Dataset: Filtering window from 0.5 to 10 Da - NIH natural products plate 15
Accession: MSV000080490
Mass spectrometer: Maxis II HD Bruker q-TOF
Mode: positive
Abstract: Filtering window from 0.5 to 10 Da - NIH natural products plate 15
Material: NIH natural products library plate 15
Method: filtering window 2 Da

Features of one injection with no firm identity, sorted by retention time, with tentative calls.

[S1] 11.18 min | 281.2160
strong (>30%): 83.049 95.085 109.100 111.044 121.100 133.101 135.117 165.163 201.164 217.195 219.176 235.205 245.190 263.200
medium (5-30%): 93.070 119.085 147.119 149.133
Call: No confident match or formula.

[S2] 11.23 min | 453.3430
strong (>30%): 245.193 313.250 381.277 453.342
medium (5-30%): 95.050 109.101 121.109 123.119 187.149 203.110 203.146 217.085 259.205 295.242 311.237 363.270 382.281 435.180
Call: Unknown.

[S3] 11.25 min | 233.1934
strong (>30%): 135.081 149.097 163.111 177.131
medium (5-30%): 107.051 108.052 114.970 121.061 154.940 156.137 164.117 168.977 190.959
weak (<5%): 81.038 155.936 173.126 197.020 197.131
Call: Tentative composition C16H25O+. This scan alone may not settle the call.
Peak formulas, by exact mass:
  135.081 C9H11O+
  149.097 C10H13O+
  163.111 C11H15O+

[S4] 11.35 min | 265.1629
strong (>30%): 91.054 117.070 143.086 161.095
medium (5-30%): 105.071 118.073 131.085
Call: By mass alone: 105.071 C8H9+, 91.054 C7H7+. Possible markers: 91.054 (benzyl or tropylium). Formula candidates: C16H25OS+ 0.26.

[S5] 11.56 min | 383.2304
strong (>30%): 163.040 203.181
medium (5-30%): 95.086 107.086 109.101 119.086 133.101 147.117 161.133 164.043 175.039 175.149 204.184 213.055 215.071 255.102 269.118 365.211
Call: By mass alone: 161.133 C12H17+, 147.117 C11H15+, 133.101 C10H13+, 119.086 C9H11+, 109.101 C8H13+, 107.086 C8H11+, 95.086 C7H11+.

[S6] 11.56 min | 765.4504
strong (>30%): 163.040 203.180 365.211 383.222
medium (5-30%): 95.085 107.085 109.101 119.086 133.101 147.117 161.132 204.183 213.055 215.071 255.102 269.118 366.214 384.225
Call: By mass alone: 161.132 C12H17+, 147.117 C11H15+, 133.101 C10H13+, 119.086 C9H11+, 107.085 C8H11+.

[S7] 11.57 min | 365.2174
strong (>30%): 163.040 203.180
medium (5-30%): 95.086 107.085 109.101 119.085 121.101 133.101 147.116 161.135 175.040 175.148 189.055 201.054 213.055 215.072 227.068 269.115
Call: By mass alone: 133.101 C10H13+, 121.101 C9H13+, 95.086 C7H11+.

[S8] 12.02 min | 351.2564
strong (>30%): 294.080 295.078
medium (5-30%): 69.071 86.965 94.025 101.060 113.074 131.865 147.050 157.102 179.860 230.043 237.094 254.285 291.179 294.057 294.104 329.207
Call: By mass alone: 69.071 C5H9+.

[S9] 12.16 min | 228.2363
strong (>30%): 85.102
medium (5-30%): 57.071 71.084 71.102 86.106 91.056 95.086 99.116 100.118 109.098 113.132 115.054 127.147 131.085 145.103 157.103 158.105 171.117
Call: Unassigned.

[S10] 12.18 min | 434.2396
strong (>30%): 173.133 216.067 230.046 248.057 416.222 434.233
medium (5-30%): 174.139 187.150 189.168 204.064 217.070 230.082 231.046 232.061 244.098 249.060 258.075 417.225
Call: C27H32NO4+; most likely C27H31NO4 as [M+H]+. No structure assigned.
Peak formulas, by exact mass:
  173.133 C13H17+
  187.150 C14H19+
  204.064 C11H10NO3+
  216.067 C12H10NO3+
  230.046 C12H8NO4+
  230.082 C13H12NO3+
  232.061 C12H10NO4+
  244.098 C14H14NO3+
  258.075 C14H12NO4+
  416.222 C27H30NO3+
  434.233 C27H32NO4+ precursor
Candidates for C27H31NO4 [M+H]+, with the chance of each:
  50% Ilicicolin H, CC=CC1C(C(=O)c2c(O)ncc(-c3ccc(O)cc3)c2O)C=C(C)C2CCC(C)CC21
  8% CC1CCC2C(C=CC(C)C2(C)C=CC(=O)c2c(O)c(-c3ccc(O)cc3)c[nH]c2=O)C1
  42% none of these

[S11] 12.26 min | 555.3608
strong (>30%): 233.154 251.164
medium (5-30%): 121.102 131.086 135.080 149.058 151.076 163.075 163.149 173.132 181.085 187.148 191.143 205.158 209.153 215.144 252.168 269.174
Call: By mass alone: 163.149 C12H19+, 131.086 C10H11+, 121.102 C9H13+.

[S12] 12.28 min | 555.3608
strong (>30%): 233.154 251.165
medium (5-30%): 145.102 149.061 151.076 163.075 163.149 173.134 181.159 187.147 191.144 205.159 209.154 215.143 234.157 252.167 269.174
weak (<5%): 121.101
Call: By mass alone: 173.134 C13H17+, 163.149 C12H19+, 145.102 C11H13+.

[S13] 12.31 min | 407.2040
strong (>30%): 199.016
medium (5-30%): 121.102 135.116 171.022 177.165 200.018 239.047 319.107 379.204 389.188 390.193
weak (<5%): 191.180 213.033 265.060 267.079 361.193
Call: [M+H]+ of C23H31ClO4; a weak lead is Ilicicolin C, CC(=CCc1c(O)c(Cl)c(C)c(C=O)c1O)CCC1(C)C(C)CCC(=O)C1C or something close to it.
Peak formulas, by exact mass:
  121.102 C9H13+
  135.116 C10H15+
  171.022 C8H8ClO2+
  177.165 C13H21+
  191.180 C14H23+
  199.016 C9H8ClO3+
  239.047 C12H12ClO3+
  267.079 C14H16ClO3+
  361.193 C22H30ClO2+
  379.204 C22H32ClO3+
  389.188 C23H30ClO3+
Candidates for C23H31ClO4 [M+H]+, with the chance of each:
  20% Ilicicolin C, CC(=CCc1c(O)c(Cl)c(C)c(C=O)c1O)CCC1(C)C(C)CCC(=O)C1C
  14% LL-Z1272alpha epoxide, CC(=CCc1c(O)c(Cl)c(C)c(C=O)c1O)CCC=C(C)CCC1OC1(C)C
  10% C=C1CCC(O)C(C)(C)C1CCC(C)=CCc1c(O)c(Cl)c(C)c(C=O)c1O
  9% CC(=CCc1c(O)c(Cl)c(C)c(C=O)c1O)CCC1(C)CCC(C)C(=O)C1C
  47% none of these

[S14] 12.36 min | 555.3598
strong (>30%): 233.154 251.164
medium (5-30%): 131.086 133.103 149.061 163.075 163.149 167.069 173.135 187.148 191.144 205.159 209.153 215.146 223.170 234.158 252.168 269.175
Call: By mass alone: 163.149 C12H19+, 133.103 C10H13+, 131.086 C10H11+.

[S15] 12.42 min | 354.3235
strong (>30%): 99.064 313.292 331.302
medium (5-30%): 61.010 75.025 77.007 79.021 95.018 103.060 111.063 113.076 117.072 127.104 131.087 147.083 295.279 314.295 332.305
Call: Unassigned.
